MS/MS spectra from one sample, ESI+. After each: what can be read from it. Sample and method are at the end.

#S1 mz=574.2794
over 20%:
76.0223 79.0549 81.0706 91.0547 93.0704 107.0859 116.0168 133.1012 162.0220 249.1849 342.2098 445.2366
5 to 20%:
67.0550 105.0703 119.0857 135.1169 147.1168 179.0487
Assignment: Fragments with one fitting formula: 147.1168 C11H15+, 135.1169 C10H15+, 133.1012 C10H13+, 119.0857 C9H11+, 107.0859 C8H11+, 105.0703 C8H9+, 93.0704 C7H9+, 91.0547 C7H7+, 81.0706 C6H9+. Possible markers: 91.0547 (benzyl or tropylium). Formula: undetermined. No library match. CE 27.5.

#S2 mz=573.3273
over 20%:
69.0343 [C4H5O+] 69.0707 [C5H9+] 81.0342 [C5H5O+] 81.0706 [C6H9+] 85.0291 [C4H5O2+] 93.0705 [C7H9+] 95.0861 [C7H11+] 109.0287 [C6H5O2+] 109.1015 [C8H13+] 111.1173 [C8H15+] 123.1171 [C9H15+] 127.0392 [C6H7O3+] 139.1118 [C9H15O+] 307.2631 [C20H35O2+]
5 to 20%:
55.0551 [C4H7+] 67.0551 [C5H7+] 105.0703 [C8H9+] 107.0860 [C8H11+]
Assignment: Likely formula C29H48O11 ([M+H]+, ion C29H49O11+). Confidence 0.88. CE 27.5.

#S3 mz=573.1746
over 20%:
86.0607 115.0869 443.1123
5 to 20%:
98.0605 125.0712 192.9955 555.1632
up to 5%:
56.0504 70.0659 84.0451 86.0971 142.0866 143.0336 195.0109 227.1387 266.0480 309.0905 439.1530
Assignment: Fragments with one fitting formula: 125.0712 C6H9N2O+, 115.0869 C5H11N2O+, 98.0605 C5H8NO+, 86.0607 C4H8NO+. Formula: undetermined. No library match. CE 27.5.

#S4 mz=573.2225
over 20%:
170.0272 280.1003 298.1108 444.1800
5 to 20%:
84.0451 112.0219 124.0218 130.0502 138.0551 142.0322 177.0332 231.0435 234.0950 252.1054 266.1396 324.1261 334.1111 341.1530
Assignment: Neutral losses: C5H7NO3 to 444.1800. Fragments with one fitting formula: 138.0551 C7H8NO2+, 130.0502 C5H8NO3+. Formula candidates: C24H37N4O10S+ 0.09. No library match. CE 27.5.

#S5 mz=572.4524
over 20%:
55.0551 [C4H7+] 67.0551 [C5H7+] 69.0707 [C5H9+] 81.0706 [C6H9+] 83.0863 [C6H11+] 97.1016 [C7H13+] 311.2585 [C19H35O3+] 479.3735 [C29H51O5+ (loss of C3H11NO2)] 537.4150 [C32H57O6+ (loss of H2O + NH3)]
5 to 20%:
57.0708 [C4H9+] 71.0499 [C4H7O+] 79.0549 [C6H7+] 91.0549 [C7H7+] 93.0703 [C7H9+] 95.0862 [C7H11+] 105.0705 [C8H9+] 133.1015 [C10H13+] 301.2017 [C16H29O5+]
Assignment: Ion formula probably C32H62NO7+. CE 27.5.

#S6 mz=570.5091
over 20%:
60.0453 [C2H6NO+] 81.0706 [C6H9+] 262.2531 [C18H32N+] 280.2637 [C18H34NO+] 552.4988 [C34H66NO4+ (loss of H2O)]
5 to 20%:
55.0551 [C4H7+] 67.0551 [C5H7+] 69.0707 [C5H9+] 79.0549 [C6H7+] 83.0862 [C6H11+] 91.0548 [C7H7+] 93.0705 [C7H9+] 95.0861 [C7H11+] 105.0703 [C8H9+] 119.0859 [C9H11+] 263.2361 298.2743 [C18H36NO2+] 534.4888 [C34H64NO3+ (loss of 2 H2O)]
Assignment: Likely formula C34H67NO5 ([M+H]+, ion C34H68NO5+). Confidence 0.98. CE 27.5.

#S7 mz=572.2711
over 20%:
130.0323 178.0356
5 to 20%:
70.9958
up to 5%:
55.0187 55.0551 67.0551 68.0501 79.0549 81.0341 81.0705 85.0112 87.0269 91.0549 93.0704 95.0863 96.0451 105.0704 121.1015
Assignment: Formula candidates: C28H46NO7S2+ 0.61. If C28H46NO7S2+: assigned ions: 130.0323 C5H8NOS+, 87.0269 C4H7S+, 85.0112 C4H5S+, 79.0549 C6H7+, 70.9958 C3H3S+, 67.0551 C5H7+. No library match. CE 27.5.

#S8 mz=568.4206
over 20%:
67.0551 [C5H7+] 79.0549 [C6H7+] 81.0706 [C6H9+] 91.0547 [C7H7+] 93.0705 [C7H9+] 95.0860 [C7H11+] 121.1014 [C9H13+] 307.2270 [C19H31O3+] 475.3418 [C29H47O5+ (loss of C3H11NO2)] 533.3838 [C32H53O6+ (loss of H2O + NH3)]
5 to 20%:
55.0551 [C4H7+] 71.0499 [C4H7O+] 105.0702 [C8H9+] 107.0860 [C8H11+] 133.1013 [C10H13+] 283.2633 [C18H35O2+] 301.2008 [C16H29O5+] 311.2933
Assignment: Ion formula probably C32H58NO7+. CE 27.5.

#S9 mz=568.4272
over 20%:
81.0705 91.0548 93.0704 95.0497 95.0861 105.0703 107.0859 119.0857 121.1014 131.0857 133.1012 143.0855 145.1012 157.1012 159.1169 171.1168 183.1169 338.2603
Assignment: Fragments with one fitting formula: 171.1168 C13H15+, 159.1169 C12H15+, 157.1012 C12H13+, 145.1012 C11H13+, 143.0855 C11H11+, 133.1012 C10H13+, 131.0857 C10H11+, 121.1014 C9H13+, 119.0857 C9H11+, 107.0859 C8H11+, 105.0703 C8H9+, 95.0861 C7H11+, 95.0497 C6H7O+, 93.0704 C7H9+, 91.0548 C7H7+, 81.0705 C6H9+. Possible markers: 91.0548 (benzyl or tropylium). Formula: undetermined. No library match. CE 27.5.

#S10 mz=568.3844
over 20%:
55.0550 [C4H7+] 67.0550 [C5H7+] 79.0549 [C6H7+] 81.0706 [C6H9+] 91.0548 [C7H7+] 93.0705 [C7H9+] 95.0861 [C7H11+] 97.0290 [C5H5O2+] 105.0704 [C8H9+] 107.0860 [C8H11+] 117.0701 [C9H9+] 119.0859 [C9H11+] 131.0857 [C10H11+] 133.1013 [C10H13+] 135.0805 [C9H11O+] 163.0756 [C10H11O2+] 255.1228 [C13H19O5+] 515.3363
Assignment: Likely formula C31H50O8 ([M+NH4]+, ion C31H54NO8+). Confidence 0.85. CE 27.5.

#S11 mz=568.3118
over 20%:
55.0551 [C4H7+] 458.2534 [C23H38O9+•] 476.2646 [C26H38NO7+ (loss of C3H8O3)] 550.3014 [C29H44NO9+ (loss of H2O)] 568.3113 [C29H46NO10+ precursor]
5 to 20%:
67.0550 [C5H7+] 79.0550 [C6H7+] 81.0705 [C6H9+] 83.0862 [C6H11+] 95.0861 [C7H11+] 97.1016 [C7H13+] 125.0961 [C8H13O+] 150.0911 [C9H12NO+] 152.0706 [C8H10NO2+] 260.1648 [C16H22NO2+] 364.1762 [C19H26NO6+] 412.2496 494.2740
Assignment: Ion formula probably C29H46NO10+. Confidence 0.90. CE 27.5.
Possible structures for C29H45NO10 [M+H]+ (probability): CC1CCC2C(C)C(OC(=O)CCC(=O)NC(CC(=O)O)C3CCOC(C)(C)C3)OC3OC4(C)CCC1C32OO4: 0.10 | other: 0.90

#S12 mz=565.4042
over 20%:
67.0550 [C5H7+] 81.0705 [C6H9+] 91.0548 [C7H7+] 93.0704 [C7H9+] 95.0860 [C7H11+] 105.0703 [C8H9+] 107.0859 [C8H11+] 109.1015 [C8H13+] 119.0858 [C9H11+] 121.1014 [C9H13+] 131.0856 [C10H11+] 133.1014 [C10H13+] 143.0856 [C11H11+] 145.1012 [C11H13+] 157.1013 [C12H13+] 173.1327 [C13H17+] 221.1542 [C14H21O2+] 565.4045 [C40H53O2+ precursor]
Assignment: Tentatively CC(C#CC1=C(C)CC(O)CC1(C)C)=CC=CC(C)=CC=CC=C(C)C=CC=C(C)C#CC1C(C)=CC(O)CC1(C)C or a related isomer (C40H52O2, [M+H]+). Class: Prenol lipids. Confidence 0.51. CE 27.5.
Possible structures (probability): violaxanthin, CC(C=CC=C(C)C=CC12OC1(C)CC(O)CC2(C)C)=CC=CC=C(C)C=CC=C(C)C=CC12OC1(C)CC(O)CC2(C)C as [M+H-2H2O]+: 0.05 | CC(C#CC1=C(C)CC(O)CC1(C)C)=CC=CC(C)=CC=CC=C(C)C=CC=C(C)C#CC1C(C)=CC(O)CC1(C)C as [M+H]+: 0.05 | other: 0.90

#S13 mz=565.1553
over 20%:
287.0549 [C15H11O6+]
5 to 20%:
73.0292 [C3H5O2+] 433.1130 [C21H21O10+ (loss of C5H8O4)]
up to 5%:
70.0659 85.0291 86.0972 121.0287 153.0184 165.0178 213.0545 288.0591
Assignment: Tentatively Kaempferol 3-xylosyl-(1->2)-rhamnoside, CC1OC(Oc2c(-c3ccc(O)cc3)oc3cc(O)cc(O)c3c2=O)C(OC2OCC(O)C(O)C2O)C(O)C1O or a related isomer (C26H28O14, [M+H]+). Class: Flavonoids. Confidence 0.51. CE 27.5.

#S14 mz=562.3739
over 20%:
67.0551 [C5H7+] 69.0344 [C4H5O+] 79.0549 [C6H7+] 81.0342 [C5H5O+] 81.0706 [C6H9+] 85.0291 [C4H5O2+] 91.0548 [C7H7+] 93.0705 [C7H9+] 95.0862 [C7H11+] 105.0703 [C8H9+] 107.0860 [C8H11+] 109.1016 [C8H13+] 119.0859 [C9H11+] 121.1016 [C9H13+] 131.0859 [C10H11+] 159.1170 [C12H15+] 369.2429 [C24H33O3+ (loss of C8H19NO4)] 387.2534 [C24H35O4+ (loss of C8H17NO3)]
Assignment: Ion formula probably C32H52NO7+. Confidence 0.63. CE 27.5.

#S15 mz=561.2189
over 20%:
74.0608 [C3H8NO+] 136.0757 [C8H10NO+] 146.0601 [C9H8NO+] 182.0812 [C9H12NO3+] 251.1026 [C12H15N2O4+] 265.1181 [C13H17N2O4+] 279.0975 [C13H15N2O5+] 283.1288 [C13H19N2O5+]
5 to 20%:
56.0504 [C3H6N+] 85.0403 [C3H5N2O+] 91.0548 [C7H7+] 107.0496 [C7H7O+] 119.0495 [C8H7O+] 135.0680 [C8H9NO+•] 165.0549 [C9H9O3+] 188.0708 [C11H10NO2+] 206.0813 [C11H12NO3+] 380.1461 [C17H22N3O7+ (loss of C9H11NO3)]
Assignment: Likely formula C26H32N4O10 ([M+H]+, ion C26H33N4O10+). Class: Polypeptides. Confidence 0.83. CE 27.5.

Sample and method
Study organism: Raphanus sativus
Instrument: Q Exactive
Dataset: Reference metabolome of Raphanus sativus, several tissues, redundant spectra removed
